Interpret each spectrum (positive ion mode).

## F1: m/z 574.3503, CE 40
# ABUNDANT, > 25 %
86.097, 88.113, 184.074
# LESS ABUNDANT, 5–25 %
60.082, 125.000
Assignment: Ion formula probably C29H53NO8P+. The spectrum may be mixed. It comes off at 99 s.
Assigned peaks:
- 60.082 = C3H10N+
- 86.097 = C5H12N+
- 88.113 = C5H14N+
- 125.000 = C2H6O4P+
- 184.074 = C5H15NO4P+

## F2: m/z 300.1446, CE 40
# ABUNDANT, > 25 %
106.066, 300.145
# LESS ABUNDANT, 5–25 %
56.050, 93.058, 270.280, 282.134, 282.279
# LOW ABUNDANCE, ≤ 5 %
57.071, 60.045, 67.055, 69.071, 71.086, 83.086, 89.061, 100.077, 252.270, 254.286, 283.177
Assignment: Likely formula C14H21NO6 ([M+H]+, ion C14H22NO6+). This spectrum alone may not be enough to confirm it. Confidence 0.70. The spectrum may be mixed. It comes off at 99 s.
Assigned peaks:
- 56.050 = C3H6N+
- 57.071 = C4H9+
- 60.045 = C2H6NO+
- 67.055 = C5H7+
- 69.071 = C5H9+
- 71.086 = C5H11+
- 83.086 = C6H11+
- 89.061 = C4H9O2+
- 93.058 = C6H7N+•
- 100.077 = C5H10NO+
- 106.066 = C7H8N+
- 300.145 = precursor

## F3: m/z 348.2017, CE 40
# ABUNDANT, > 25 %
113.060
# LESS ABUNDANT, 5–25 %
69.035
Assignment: [M+NH4]+ of C16H26O7; a weak lead is Tetraethylene glycol dimethacrylate, C=C(C)C(=O)OCCOCCOCCOCCOC(=O)C(=C)C or something close to it. Class: Carboxylic acids and derivatives. Confidence 0.51. It comes off at 100 s.
Assigned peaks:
- 69.035 = C4H5O+
- 113.060 = C6H9O2+
Possible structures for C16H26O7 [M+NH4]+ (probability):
- 0.33 Tetraethylene glycol dimethacrylate, C=C(C)C(=O)OCCOCCOCCOCCOC(=O)C(=C)C
- 0.04 C=C(C)C(=O)OCCOCC(OCC)OCCOC(=O)C(=C)C
- 0.63 not listed

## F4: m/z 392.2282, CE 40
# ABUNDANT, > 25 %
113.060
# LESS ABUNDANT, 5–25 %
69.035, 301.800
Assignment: [M+NH4]+ of C18H30O8; a weak lead is C=C(C)C(=O)OCCOCCOCCOCCOCCOC(=O)C(=C)C or something close to it. Confidence 0.52. It comes off at 100 s.
Assigned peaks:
- 69.035 = C4H5O+
- 113.060 = C6H9O2+
Possible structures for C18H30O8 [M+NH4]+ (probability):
- 0.37 C=C(C)C(=O)OCCOCCOCCOCCOCCOC(=O)C(=C)C
- 0.63 not listed

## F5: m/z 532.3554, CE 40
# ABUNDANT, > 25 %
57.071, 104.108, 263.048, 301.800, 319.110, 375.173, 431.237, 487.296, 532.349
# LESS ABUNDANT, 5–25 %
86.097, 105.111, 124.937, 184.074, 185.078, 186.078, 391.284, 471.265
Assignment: Small ions: 104.108 C5H14NO+, 86.097 C5H12N+. Commonly read as 104.108 (choline), though other structures fit. It comes off at 100 s.

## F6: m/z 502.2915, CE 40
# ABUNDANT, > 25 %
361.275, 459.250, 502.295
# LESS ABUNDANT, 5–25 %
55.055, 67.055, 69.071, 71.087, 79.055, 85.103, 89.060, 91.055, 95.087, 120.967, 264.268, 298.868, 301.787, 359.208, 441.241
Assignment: A weak lead: LPE 18:1, C23H46NO7P, [M+Na]+. Confidence 0.63. It comes off at 100 s.
Assigned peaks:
- 55.055 = C4H7+
- 67.055 = C5H7+
- 69.071 = C5H9+
- 71.087 = C5H11+
- 79.055 = C6H7+
- 85.103 = C6H13+
- 89.060 = C4H9O2+
- 91.055 = C7H7+
- 95.087 = C7H11+
- 264.268 = C16H35NNa+
- 441.241 = C21H39NaO6P+
- 459.250 = C21H41NaO7P+
- 502.295 = precursor

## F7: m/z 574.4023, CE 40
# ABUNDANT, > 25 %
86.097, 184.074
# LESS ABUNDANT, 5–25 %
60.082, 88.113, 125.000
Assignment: Tentative formulas, best first: C34H57NO4P+ (89% of fragment height). The first would be C34H56NO4P as [M+H]+. If C34H57NO4P+: fragments: 184.074 C5H15NO4P+, 125.000 C2H6O4P+, 88.113 C5H14N+, 86.097 C5H12N+, 60.082 C3H10N+. The spectrum may be mixed. It comes off at 101 s.

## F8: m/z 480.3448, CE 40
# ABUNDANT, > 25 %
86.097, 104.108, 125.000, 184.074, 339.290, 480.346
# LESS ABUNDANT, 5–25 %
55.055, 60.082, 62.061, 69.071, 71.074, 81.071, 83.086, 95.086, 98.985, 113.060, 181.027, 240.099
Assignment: Likely the lipid LPC O-16:1 (C24H50NO6P, [M+H]+). Confidence 0.85. The spectrum may be mixed. It comes off at 101 s.
Assigned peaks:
- 55.055 = C4H7+
- 60.082 = C3H10N+
- 62.061 = C2H8NO+
- 69.071 = C5H9+
- 81.071 = C6H9+
- 83.086 = C6H11+
- 86.097 = C5H12N+
- 95.086 = C7H11+
- 98.985 = H4O4P+
- 104.108 = C5H14NO+
- 113.060 = C6H9O2+
- 125.000 = C2H6O4P+
- 181.027 = C5H10O5P+
- 184.074 = C5H15NO4P+
- 480.346 = precursor

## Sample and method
Sample origin: Homo sapiens
Instrument: Thermo Q Exactive HF hybrid Orbitrap
Study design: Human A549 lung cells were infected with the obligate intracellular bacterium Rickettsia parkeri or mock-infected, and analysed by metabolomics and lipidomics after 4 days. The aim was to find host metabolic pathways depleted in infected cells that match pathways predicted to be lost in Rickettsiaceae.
Sample: time: 4 days; treatment: mock infection (DMEM only); material: A549 cells; strain: A549
Project: Evolutionary genomics identifies host-directed therapeutics to treat intracellular bacterial infections
